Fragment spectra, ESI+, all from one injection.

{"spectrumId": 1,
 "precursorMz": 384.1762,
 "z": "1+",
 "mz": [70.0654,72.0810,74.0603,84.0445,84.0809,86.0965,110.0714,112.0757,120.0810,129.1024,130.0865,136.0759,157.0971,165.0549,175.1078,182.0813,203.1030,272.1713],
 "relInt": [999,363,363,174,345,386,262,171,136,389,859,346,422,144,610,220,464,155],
 "annotation": ["C4H8N+","C4H10N+","C3H8NO+","C4H6NO+","C5H10N+","C5H12N+","C5H8N3+","C6H10NO+","C8H10N+","C6H13N2O+","C6H12NO2+","C8H10NO+","C7H13N2O2+","C9H9O3+","C7H15N2O3+","C9H12NO3+","C8H15N2O4+",""]}
Assignment: [M+H]+ of C17H25N3O7; probably Thr-Thr-Tyr, CC(O)C(N)C(=O)NC(C(=O)NC(Cc1ccc(O)cc1)C(=O)O)C(C)O or a near isomer. (p = 0.71). It comes off at 36 s.
Structure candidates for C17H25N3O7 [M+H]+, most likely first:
- Thr-Thr-Tyr, CC(O)C(N)C(=O)NC(C(=O)NC(Cc1ccc(O)cc1)C(=O)O)C(C)O (0.71)
- something else (0.29)

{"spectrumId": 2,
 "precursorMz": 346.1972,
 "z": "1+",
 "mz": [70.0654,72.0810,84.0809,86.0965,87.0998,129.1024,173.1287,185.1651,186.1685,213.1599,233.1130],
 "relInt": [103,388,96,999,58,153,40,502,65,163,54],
 "annotation": ["C4H8N+","C4H10N+","C5H10N+","C5H12N+","","C6H13N2O+","","C10H21N2O+","","C11H21N2O2+","C9H17N2O5+"]}
Assignment: Ion C15H28N3O6+, likely [M+H]+ of C15H27N3O6; structure open. (p = 0.98). It comes off at 33 s.
Structure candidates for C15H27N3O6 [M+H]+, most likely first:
- Val-Leu-Asp, CC(C)CC(NC(=O)C(N)C(C)C)C(=O)NC(CC(=O)O)C(=O)O (0.11)
- Val-Ile-Asp, CCC(C)C(NC(=O)C(N)C(C)C)C(=O)NC(CC(=O)O)C(=O)O (0.05)
- Leu-Val-Asp, CC(C)CC(N)C(=O)NC(C(=O)NC(CC(=O)O)C(=O)O)C(C)C (0.03)
- something else (0.81)

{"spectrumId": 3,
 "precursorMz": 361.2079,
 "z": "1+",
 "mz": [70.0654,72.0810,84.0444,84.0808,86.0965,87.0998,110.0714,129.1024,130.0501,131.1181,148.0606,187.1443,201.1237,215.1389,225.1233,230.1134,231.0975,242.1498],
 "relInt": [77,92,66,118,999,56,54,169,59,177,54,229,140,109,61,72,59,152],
 "annotation": ["C4H8N+","C4H10N+","C4H6NO+","C5H10N+","C5H12N+","","C5H8N3+","C6H13N2O+","C5H8NO3+","C6H15N2O+","C5H10NO4+","C9H19N2O2+","C9H17N2O3+","C10H19N2O3+","C11H17N2O3+","C9H16N3O4+","C9H15N2O5+","C11H20N3O3+"]}
Assignment: [M+H]+ of C15H28N4O6; a weak lead is Leu-Gln-Thr, CC(C)CC(N)C(=O)NC(CCC(N)=O)C(=O)NC(C(=O)O)C(C)O or something close to it. (p = 0.52). It comes off at 30 s.
Structure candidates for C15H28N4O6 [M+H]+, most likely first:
- Leu-Gln-Thr, CC(C)CC(N)C(=O)NC(CCC(N)=O)C(=O)NC(C(=O)O)C(C)O (0.33)
- Leu-Thr-Gln, CC(C)CC(N)C(=O)NC(C(=O)NC(CCC(N)=O)C(=O)O)C(C)O (0.05)
- Ile-Gln-Thr, CCC(C)C(N)C(=O)NC(CCC(N)=O)C(=O)NC(C(=O)O)C(C)O (0.05)
- something else (0.57)

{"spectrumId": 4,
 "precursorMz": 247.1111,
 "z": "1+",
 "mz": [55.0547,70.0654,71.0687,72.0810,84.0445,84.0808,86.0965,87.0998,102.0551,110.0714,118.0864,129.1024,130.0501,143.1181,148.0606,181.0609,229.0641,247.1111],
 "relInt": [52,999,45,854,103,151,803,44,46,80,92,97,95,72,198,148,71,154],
 "annotation": ["C4H7+","C4H8N+","","C4H10N+","C4H6NO+","C5H10N+","C5H12N+","","C4H8NO2+","","C5H12NO2+","C6H13N2O+","C5H8NO3+","C7H15N2O+","","","","precursor"]}
Assignment: [M+H]+ of C10H18N2O3S; probably Prolyl-Methionine, CSCCC(NC(=O)C1CCCN1)C(=O)O or a near isomer. (p = 0.72). It comes off at 27 s.
Structure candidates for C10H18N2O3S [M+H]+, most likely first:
- Prolyl-Methionine, CSCCC(NC(=O)C1CCCN1)C(=O)O (0.72)
- something else (0.28)

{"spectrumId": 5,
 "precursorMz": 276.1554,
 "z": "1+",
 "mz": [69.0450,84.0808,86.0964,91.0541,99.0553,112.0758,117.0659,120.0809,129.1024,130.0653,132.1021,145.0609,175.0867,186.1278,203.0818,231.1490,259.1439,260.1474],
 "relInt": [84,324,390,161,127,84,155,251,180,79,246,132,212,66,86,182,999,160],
 "annotation": ["C3H5N2+","C5H10N+","C5H12N+","C7H7+","C4H7N2O+","C6H10NO+","C4H9N2O2+","C8H10N+","C6H13N2O+","C9H8N+","C6H14NO2+","C5H9N2O3+","C10H11N2O+","","","","",""]}
Assignment: Ion C11H22N3O5+, likely [M+H]+ of C11H21N3O5; structure open. Class: Carboxylic acids and derivatives. (p = 0.90). It comes off at 36 s.
Structure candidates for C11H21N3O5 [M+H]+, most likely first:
- Gly-Ser-Leu, CC(C)CC(NC(=O)C(CO)NC(=O)CN)C(=O)O (0.41)
- Gly-Ser-Ile, CCC(C)C(NC(=O)C(CO)NC(=O)CN)C(=O)O (0.06)
- something else (0.53)

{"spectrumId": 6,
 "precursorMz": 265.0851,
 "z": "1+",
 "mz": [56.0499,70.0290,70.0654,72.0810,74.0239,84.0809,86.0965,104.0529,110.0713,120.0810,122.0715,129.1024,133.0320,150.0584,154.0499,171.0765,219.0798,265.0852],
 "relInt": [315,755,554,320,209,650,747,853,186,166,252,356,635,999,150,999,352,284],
 "annotation": ["C3H6N+","C3H4NO+","C4H8N+","C4H10N+","C2H4NO2+","C5H10N+","C5H12N+","C4H10NS+","","C8H10N+","","C6H13N2O+","C5H9O2S+","C5H12NO2S+","C7H8NO3+","C7H11N2O3+ loss of C2H6O2S","C8H15N2O3S+ loss of CH2O2","precursor"]}
Assignment: [M+H]+ of C9H16N2O5S, probably CSCCC(NC(=O)CC(N)C(=O)O)C(=O)O. (p = 0.76). It comes off at 24 s.
Structure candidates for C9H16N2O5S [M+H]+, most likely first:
- CSCCC(NC(=O)CC(N)C(=O)O)C(=O)O (0.76)
- something else (0.24)

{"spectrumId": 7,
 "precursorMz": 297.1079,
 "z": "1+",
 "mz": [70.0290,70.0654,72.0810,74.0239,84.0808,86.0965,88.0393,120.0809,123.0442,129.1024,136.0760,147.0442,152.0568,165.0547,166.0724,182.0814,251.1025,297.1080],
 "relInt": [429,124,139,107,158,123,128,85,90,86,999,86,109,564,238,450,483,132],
 "annotation": ["C3H4NO+","C4H8N+","C4H10N+","C2H4NO2+","C5H10N+","C5H12N+","C3H6NO2+","C8H10N+","C7H7O2+","C6H13N2O+","C8H10NO+","C9H7O2+","","C9H9O3+","","C9H12NO3+","C12H15N2O4+ loss of CH2O2","precursor"]}
Assignment: Tentatively NC(CC(=O)NC(Cc1ccc(O)cc1)C(=O)O)C(=O)O (C13H16N2O6, [M+H]+). (p = 0.61). It comes off at 29 s.
Structure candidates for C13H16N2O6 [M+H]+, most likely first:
- NC(CC(=O)NC(Cc1ccc(O)cc1)C(=O)O)C(=O)O (0.61)
- Aspartyltyrosine, NC(CC(=O)O)C(=O)NC(Cc1ccc(O)cc1)C(=O)O (0.09)
- something else (0.30)

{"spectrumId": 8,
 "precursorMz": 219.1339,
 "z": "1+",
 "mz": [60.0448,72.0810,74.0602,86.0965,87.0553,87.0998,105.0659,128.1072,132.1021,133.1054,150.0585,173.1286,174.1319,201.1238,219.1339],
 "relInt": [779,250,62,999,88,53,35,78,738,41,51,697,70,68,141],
 "annotation": ["C2H6NO+","C4H10N+","C3H8NO+","C5H12N+","C3H7N2O+","","","C7H14NO+ loss of C2H5NO3","C6H14NO2+ loss of C3H5NO2","","","C8H17N2O2+ loss of CH2O2","","C9H17N2O3+ loss of H2O","precursor"]}
Assignment: Ion C9H19N2O4+, likely [M+H]+ of C9H18N2O4; structure open. (p = 0.99). It comes off at 29 s.
Structure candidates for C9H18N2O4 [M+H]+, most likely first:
- Serylleucine, CC(C)CC(NC(=O)C(N)CO)C(=O)O (0.30)
- Ser-Ile, CCC(C)C(NC(=O)C(N)CO)C(=O)O (0.13)
- something else (0.57)

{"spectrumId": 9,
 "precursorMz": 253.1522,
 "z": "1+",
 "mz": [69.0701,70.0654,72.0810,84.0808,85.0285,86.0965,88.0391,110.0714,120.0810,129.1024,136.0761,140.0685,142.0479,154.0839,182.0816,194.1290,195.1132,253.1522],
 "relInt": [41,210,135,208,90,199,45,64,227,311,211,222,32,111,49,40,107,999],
 "annotation": ["C5H9+","C4H8N+","C4H10N+","C5H10N+","C4H5O2+","C5H12N+","C3H6NO2+","","C8H10N+","C6H13N2O+","C8H10NO+","C5H11NNaO2+","C4H9NNaO3+","C6H13NNaO2+ loss of C5H9NO","","","","precursor"]}
Assignment: Ion C11H22N2NaO3+, likely [M+Na]+ of C11H22N2O3; structure open. (p = 0.87). It comes off at 41 s.

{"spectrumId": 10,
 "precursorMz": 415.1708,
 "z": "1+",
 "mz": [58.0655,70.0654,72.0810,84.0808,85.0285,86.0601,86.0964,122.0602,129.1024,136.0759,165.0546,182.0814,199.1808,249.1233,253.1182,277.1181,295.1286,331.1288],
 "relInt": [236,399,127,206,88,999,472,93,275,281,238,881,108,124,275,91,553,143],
 "annotation": ["C3H8N+","C4H8N+","C4H10N+","C5H10N+","C4H5O2+","C4H8NO+","C5H12N+","C7H8NO+","C6H13N2O+","C8H10NO+","C9H9O3+","C9H12NO3+","C11H23N2O+","C13H17N2O3+","C12H17N2O4+","C14H17N2O4+","C14H19N2O5+","C17H19N2O5+ loss of CH8O4"]}
Assignment: Ion C18H27N2O9+, likely [M+H]+ of C18H26N2O9; structure open. (p = 0.78). It comes off at 38 s.
Structure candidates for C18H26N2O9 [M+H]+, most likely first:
- CC(NC1OC(CO)C(O)C(O)C1O)C(=O)NC(Cc1ccc(O)cc1)C(=O)O (in silico) (0.13)
- something else (0.87)

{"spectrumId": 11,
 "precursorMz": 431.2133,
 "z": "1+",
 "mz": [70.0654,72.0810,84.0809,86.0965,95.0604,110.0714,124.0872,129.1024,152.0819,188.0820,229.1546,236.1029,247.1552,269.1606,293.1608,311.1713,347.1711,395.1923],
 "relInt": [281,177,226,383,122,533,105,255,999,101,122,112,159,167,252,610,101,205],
 "annotation": ["C4H8N+","C4H10N+","C5H10N+","C5H12N+","C5H7N2+","C5H8N3+","C6H10N3+","C6H13N2O+","C7H10N3O+","C10H10N3O+","C11H21N2O3+","C11H14N3O3+","","C12H21N4O3+","","","","C18H27N4O6+ loss of 2 H2O"]}
Assignment: Ion C18H31N4O8+, likely [M+H]+ of C18H30N4O8; structure open. (p = 0.78). It comes off at 36 s.
Structure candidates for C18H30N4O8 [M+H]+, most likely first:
- CC(C)CC(NC(=O)C(Cc1c[nH]cn1)NCC1(O)OC(CO)C(O)C1O)C(=O)O (in silico) (0.06)
- CC(C)CC(NC(=O)C(Cc1cnc[nH]1)NC1OC(CO)C(O)C(O)C1O)C(=O)O (0.05)
- CCC(C)C(NC(=O)C(Cc1c[nH]cn1)NCC1(O)OC(CO)C(O)C1O)C(=O)O (in silico) (0.03)
- something else (0.86)

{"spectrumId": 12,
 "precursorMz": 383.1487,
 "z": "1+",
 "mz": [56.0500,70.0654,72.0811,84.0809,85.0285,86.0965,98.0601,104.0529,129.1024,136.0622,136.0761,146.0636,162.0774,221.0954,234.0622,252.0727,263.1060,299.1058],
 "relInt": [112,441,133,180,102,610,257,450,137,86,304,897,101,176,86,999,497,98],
 "annotation": ["C3H6N+","C4H8N+","C4H10N+","C5H10N+","C4H5O2+","C5H12N+","C5H8NO+","C4H10NS+","C6H13N2O+","C5H6N5+","C8H10NO+","C6H12NOS+","C7H8N5+","C8H17N2O3S+","C9H8N5O3+","C9H10N5O4+","C10H19N2O4S+","C13H19N2O4S+ loss of C2H4N4"]}
Assignment: Best ion formula, uncertain: C15H23N6O4S+. This spectrum alone may not be enough to confirm it. (p = 0.59). It comes off at 43 s.
Structure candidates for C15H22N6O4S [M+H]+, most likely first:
- CC(=O)NCCCSCC1OC(n2cnc3c(N)ncnc32)C(O)C1O (in silico) (0.12)
- something else (0.88)

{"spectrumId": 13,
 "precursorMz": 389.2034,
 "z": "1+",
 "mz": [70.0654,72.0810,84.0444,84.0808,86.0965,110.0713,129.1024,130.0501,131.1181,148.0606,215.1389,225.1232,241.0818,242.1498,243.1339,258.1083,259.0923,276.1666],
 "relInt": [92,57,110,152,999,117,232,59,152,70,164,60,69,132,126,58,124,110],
 "annotation": ["C4H8N+","C4H10N+","C4H6NO+","C5H10N+","C5H12N+","C5H8N3+","C6H13N2O+","C5H8NO3+","C6H15N2O+","C5H10NO4+","C10H19N2O3+","C11H17N2O3+","C10H13N2O5+","C11H20N3O3+","C11H19N2O4+","C10H16N3O5+","C10H15N2O6+",""]}
Assignment: [M+H]+ of C16H28N4O7; a weak lead is Leu-Gln-Glu, CC(C)CC(N)C(=O)NC(CCC(N)=O)C(=O)NC(CCC(=O)O)C(=O)O or something close to it. (p = 0.51). It comes off at 28 s.
Structure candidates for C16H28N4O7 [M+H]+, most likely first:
- Ile-Gln-Glu, CCC(C)C(N)C(=O)NC(CCC(N)=O)C(=O)NC(CCC(=O)O)C(=O)O (0.06)
- Leu-Gln-Glu, CC(C)CC(N)C(=O)NC(CCC(N)=O)C(=O)NC(CCC(=O)O)C(=O)O (0.04)
- Ile-Glu-Gln, CCC(C)C(N)C(=O)NC(CCC(=O)O)C(=O)NC(CCC(N)=O)C(=O)O (0.03)
- something else (0.87)

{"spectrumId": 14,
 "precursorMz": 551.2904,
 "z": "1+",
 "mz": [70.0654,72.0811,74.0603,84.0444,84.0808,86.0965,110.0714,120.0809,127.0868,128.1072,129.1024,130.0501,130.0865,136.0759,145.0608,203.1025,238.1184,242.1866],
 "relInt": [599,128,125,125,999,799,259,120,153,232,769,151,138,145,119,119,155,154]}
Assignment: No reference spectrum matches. No confident formula. Fragments with one fitting formula: 145.0608 C5H9N2O3+, 136.0759 C8H10NO+, 130.0865 C6H12NO2+, 130.0501 C5H8NO3+, 129.1024 C6H13N2O+, 128.1072 C7H14NO+, 127.0868 C6H11N2O+, 120.0809 C8H10N+, 110.0714 C5H8N3+, 86.0965 C5H12N+, 84.0808 C5H10N+, 84.0444 C4H6NO+, 74.0603 C3H8NO+, 72.0811 C4H10N+, 70.0654 C4H8N+. Often a marker: 110.0714 (histidine immonium), 86.0965 (leucine or isoleucine immonium), 84.0808 (lysine or pipecolate immonium); isomers are possible. It comes off at 34 s.

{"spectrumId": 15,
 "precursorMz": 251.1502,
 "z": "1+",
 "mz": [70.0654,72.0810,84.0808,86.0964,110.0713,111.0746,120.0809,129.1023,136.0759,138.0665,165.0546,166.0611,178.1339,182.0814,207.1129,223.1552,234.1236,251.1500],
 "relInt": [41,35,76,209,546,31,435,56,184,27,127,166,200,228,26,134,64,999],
 "annotation": ["C4H8N+","C4H10N+","C5H10N+","C5H12N+","C5H8N3+","","C8H10N+","C6H13N2O+","C8H10NO+","C6H8N3O+","","C7H8N3O2+ loss of C5H11N","C10H16N3+ loss of C2H3NO2","","C11H15N2O2+ loss of CH4N2","C11H19N4O+ loss of CO","C12H16N3O2+ loss of NH3","precursor"]}
Assignment: Ion C12H19N4O2+, likely [M+H]+ of C12H18N4O2; structure open. Class: Carboxylic acids and derivatives. (p = 0.76). It comes off at 25 s.

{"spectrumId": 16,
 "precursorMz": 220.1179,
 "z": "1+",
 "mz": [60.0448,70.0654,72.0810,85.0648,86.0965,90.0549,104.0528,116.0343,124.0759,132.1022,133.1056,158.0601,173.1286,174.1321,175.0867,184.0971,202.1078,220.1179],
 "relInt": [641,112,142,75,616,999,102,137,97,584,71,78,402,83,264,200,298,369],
 "annotation": ["C2H6NO+","C4H8N+","C4H10N+","C5H9O+","C5H12N+","C3H8NO2+","","C4H6NO3+","C7H10NO+ loss of C2H8O4","C6H14NO2+ loss of C3H4O3","","","","","","C9H14NO3+ loss of 2 H2O","C9H16NO4+ loss of H2O","precursor"]}
Assignment: [M+H]+ of C9H17NO5, probably pantothenic acid, CC(C)(CO)C(O)C(=O)NCCC(=O)O. (p = 0.82). It comes off at 37 s.
Structure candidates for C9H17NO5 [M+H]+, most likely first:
- pantothenic acid, CC(C)(CO)C(O)C(=O)NCCC(=O)O (0.82)
- something else (0.18)

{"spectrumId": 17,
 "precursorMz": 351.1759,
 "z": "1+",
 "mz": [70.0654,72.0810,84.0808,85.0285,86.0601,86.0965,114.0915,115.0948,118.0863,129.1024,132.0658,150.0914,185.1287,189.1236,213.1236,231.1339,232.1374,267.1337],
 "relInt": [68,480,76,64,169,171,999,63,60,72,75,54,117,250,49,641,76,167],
 "annotation": ["C4H8N+","C4H10N+","C5H10N+","C4H5O2+","C4H8NO+","C5H12N+","C6H12NO+","","C5H12NO2+","C6H13N2O+","C5H10NO3+","C9H12NO+","C9H17N2O2+","C8H17N2O3+","C10H17N2O3+","C10H19N2O4+","","C13H19N2O4+ loss of CH8O4"]}
Assignment: Ion C14H27N2O8+, likely [M+H]+ of C14H26N2O8; structure open. (p = 0.81). It comes off at 32 s.
Structure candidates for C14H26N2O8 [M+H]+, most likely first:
- CC(NC(=O)C(NC1OC(CO)C(O)C(O)C1O)C(C)C)C(=O)O (in silico) (0.10)
- something else (0.90)

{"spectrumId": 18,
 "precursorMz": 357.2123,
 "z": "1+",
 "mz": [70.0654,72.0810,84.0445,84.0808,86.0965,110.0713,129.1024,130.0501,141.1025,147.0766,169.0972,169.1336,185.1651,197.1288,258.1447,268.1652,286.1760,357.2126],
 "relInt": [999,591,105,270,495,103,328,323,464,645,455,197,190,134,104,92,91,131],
 "annotation": ["C4H8N+","C4H10N+","C4H6NO+","C5H10N+","C5H12N+","C5H8N3+","C6H13N2O+","C5H8NO3+","C7H13N2O+","C5H11N2O3+","C8H13N2O2+","C9H17N2O+","C10H21N2O+","C10H17N2O2+","C11H20N3O4+ loss of C5H9NO","C13H22N3O3+ loss of C3H7NO2","C13H24N3O4+ loss of C3H5NO","precursor"]}
Assignment: [M+H]+ of C16H28N4O5; a weak lead is Ile-Pro-Gln, CCC(C)C(N)C(=O)N1CCCC1C(=O)NC(CCC(N)=O)C(=O)O or something close to it. A better scan would help confirm this. (p = 0.50). It comes off at 30 s.
Structure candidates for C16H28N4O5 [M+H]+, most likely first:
- Ile-Pro-Gln, CCC(C)C(N)C(=O)N1CCCC1C(=O)NC(CCC(N)=O)C(=O)O (0.28)
- Leu-Pro-Gln, CC(C)CC(N)C(=O)N1CCCC1C(=O)NC(CCC(N)=O)C(=O)O (0.14)
- something else (0.58)

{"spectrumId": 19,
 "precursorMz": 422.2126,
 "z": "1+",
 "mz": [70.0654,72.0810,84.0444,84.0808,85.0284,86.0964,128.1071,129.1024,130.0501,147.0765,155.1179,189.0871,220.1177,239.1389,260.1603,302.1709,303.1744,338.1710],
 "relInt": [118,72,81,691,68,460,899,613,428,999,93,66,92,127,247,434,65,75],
 "annotation": ["C4H8N+","C4H10N+","C4H6NO+","C5H10N+","C4H5O2+","C5H12N+","C7H14NO+","C6H13N2O+","C5H8NO3+","C5H11N2O3+","C8H15N2O+","C7H13N2O4+","C9H18NO5+","C12H19N2O3+","C11H22N3O4+","C13H24N3O5+","","C16H24N3O5+ loss of CH8O4"]}
Assignment: Ion C17H32N3O9+, likely [M+H]+ of C17H31N3O9; structure open. (p = 0.78). It comes off at 36 s.

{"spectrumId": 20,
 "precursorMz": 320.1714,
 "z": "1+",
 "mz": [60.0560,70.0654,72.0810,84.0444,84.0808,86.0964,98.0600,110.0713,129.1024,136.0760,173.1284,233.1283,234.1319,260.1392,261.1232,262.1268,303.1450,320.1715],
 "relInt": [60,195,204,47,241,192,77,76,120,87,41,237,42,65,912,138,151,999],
 "annotation": ["","C4H8N+","C4H10N+","C4H6NO+","C5H10N+","C5H12N+","C5H8NO+","C5H8N3+","C6H13N2O+","C8H10NO+","C8H17N2O2+","C13H17N2O2+ loss of C2H5N3O","","C14H18N3O2+ loss of CH4N2O","C14H17N2O3+ loss of CH5N3","","C15H19N4O3+ loss of NH3","precursor"]}
Assignment: [M+H]+ of C15H21N5O3; probably N=C(N)NCCCC1NC(=O)C(Cc2ccc(O)cc2)NC1=O or a near isomer. (p = 0.70). It comes off at 25 s.
Structure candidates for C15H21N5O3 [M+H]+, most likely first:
- N=C(N)NCCCC1NC(=O)C(Cc2ccc(O)cc2)NC1=O (0.70)
- something else (0.30)

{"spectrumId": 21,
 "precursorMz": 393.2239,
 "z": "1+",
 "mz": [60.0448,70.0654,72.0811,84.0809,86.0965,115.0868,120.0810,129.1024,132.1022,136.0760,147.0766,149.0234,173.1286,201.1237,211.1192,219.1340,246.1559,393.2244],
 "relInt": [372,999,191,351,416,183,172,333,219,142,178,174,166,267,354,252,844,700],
 "annotation": ["C2H6NO+","C4H8N+","C4H10N+","C5H10N+","C5H12N+","C5H11N2O+","C8H10N+","C6H13N2O+","C6H14NO2+","C8H10NO+","C5H11N2O3+","C8H5O3+","C8H17N2O2+","C9H17N2O3+","C9H15N4O2+","C9H19N2O4+","C9H20N5O3+","precursor"]}
Assignment: [M+H]+ of C18H28N6O4; a weak lead is Ala-Arg-Phe, CC(N)C(=O)NC(CCCN=C(N)N)C(=O)NC(Cc1ccccc1)C(=O)O or something close to it. (p = 0.52). It comes off at 38 s.
Structure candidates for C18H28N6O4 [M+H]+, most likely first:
- Ala-Arg-Phe, CC(N)C(=O)NC(CCCN=C(N)N)C(=O)NC(Cc1ccccc1)C(=O)O (0.18)
- Phe-Ala-Arg, CC(NC(=O)C(N)Cc1ccccc1)C(=O)NC(CCCNC(=N)N)C(=O)O (0.12)
- something else (0.70)

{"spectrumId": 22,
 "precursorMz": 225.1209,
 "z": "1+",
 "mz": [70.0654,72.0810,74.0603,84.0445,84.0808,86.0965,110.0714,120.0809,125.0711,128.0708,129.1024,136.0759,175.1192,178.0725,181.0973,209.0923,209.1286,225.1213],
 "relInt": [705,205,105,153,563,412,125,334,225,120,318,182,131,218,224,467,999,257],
 "annotation": ["C4H8N+","C4H10N+","C3H8NO+","C4H6NO+","C5H10N+","C5H12N+","","C8H10N+","C6H9N2O+","C6H10NO2+ loss of C3H8NNaO","C6H13N2O+ loss of C3H5NaO2","C8H10NO+ loss of CH8NNaO2","","","","","","precursor"]}
Assignment: Ion C9H18N2NaO3+, likely [M+Na]+ of C9H18N2O3; structure open. (p = 0.77). It comes off at 25 s.

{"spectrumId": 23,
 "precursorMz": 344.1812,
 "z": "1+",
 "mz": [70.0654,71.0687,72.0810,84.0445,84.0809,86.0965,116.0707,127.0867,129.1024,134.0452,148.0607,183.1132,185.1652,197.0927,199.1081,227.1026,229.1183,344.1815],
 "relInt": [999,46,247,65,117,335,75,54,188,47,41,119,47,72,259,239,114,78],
 "annotation": ["C4H8N+","","C4H10N+","C4H6NO+","C5H10N+","C5H12N+","C5H10NO2+","C6H11N2O+","C6H13N2O+","C4H8NO4+","C5H10NO4+","C9H15N2O2+","C10H21N2O+","C9H13N2O3+","C9H15N2O3+","C10H15N2O4+","C10H17N2O4+","precursor"]}
Assignment: [M+H]+ of C15H25N3O6; probably Pro-Glu-Val, CC(C)C(NC(=O)C(CCC(=O)O)NC(=O)C1CCCN1)C(=O)O or a near isomer. (p = 0.72). It comes off at 43 s.
Structure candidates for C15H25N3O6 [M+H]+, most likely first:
- Pro-Glu-Val, CC(C)C(NC(=O)C(CCC(=O)O)NC(=O)C1CCCN1)C(=O)O (0.72)
- something else (0.28)

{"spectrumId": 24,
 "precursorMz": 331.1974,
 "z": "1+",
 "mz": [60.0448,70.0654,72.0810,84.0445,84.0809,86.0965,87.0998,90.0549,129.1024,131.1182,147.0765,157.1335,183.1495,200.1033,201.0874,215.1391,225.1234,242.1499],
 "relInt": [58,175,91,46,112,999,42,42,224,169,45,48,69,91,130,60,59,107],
 "annotation": ["C2H6NO+","C4H8N+","C4H10N+","C4H6NO+","C5H10N+","C5H12N+","","C3H8NO2+","C6H13N2O+","C6H15N2O+","C5H11N2O3+","C8H17N2O+","C10H19N2O+","C8H14N3O3+","C8H13N2O4+","C10H19N2O3+","C11H17N2O3+","C11H20N3O3+ loss of C3H7NO2"]}
Assignment: [M+H]+ of C14H26N4O5; a weak lead is Leu-Gln-Ala, CC(C)CC(N)C(=O)NC(CCC(N)=O)C(=O)NC(C)C(=O)O or something close to it. (p = 0.51). It comes off at 34 s.

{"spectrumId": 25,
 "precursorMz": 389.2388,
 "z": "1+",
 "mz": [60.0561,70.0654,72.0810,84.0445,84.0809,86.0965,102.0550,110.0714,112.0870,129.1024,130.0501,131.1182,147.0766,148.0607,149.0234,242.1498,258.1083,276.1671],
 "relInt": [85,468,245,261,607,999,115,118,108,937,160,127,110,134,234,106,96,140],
 "annotation": ["","C4H8N+","C4H10N+","C4H6NO+","C5H10N+","C5H12N+","C4H8NO2+","C5H8N3+","C5H10N3+","C6H13N2O+","C5H8NO3+","C6H15N2O+","C5H11N2O3+","C5H10NO4+","C8H5O3+","C11H20N3O3+","C10H16N3O5+",""]}
Assignment: [M+H]+ of C17H32N4O6; a weak lead is Lys-Glu-Ile, CCC(C)C(NC(=O)C(CCC(=O)O)NC(=O)C(N)CCCCN)C(=O)O or something close to it. (p = 0.51). It comes off at 25 s.

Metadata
Instrument: Q Exactive
Run type: blank
Study: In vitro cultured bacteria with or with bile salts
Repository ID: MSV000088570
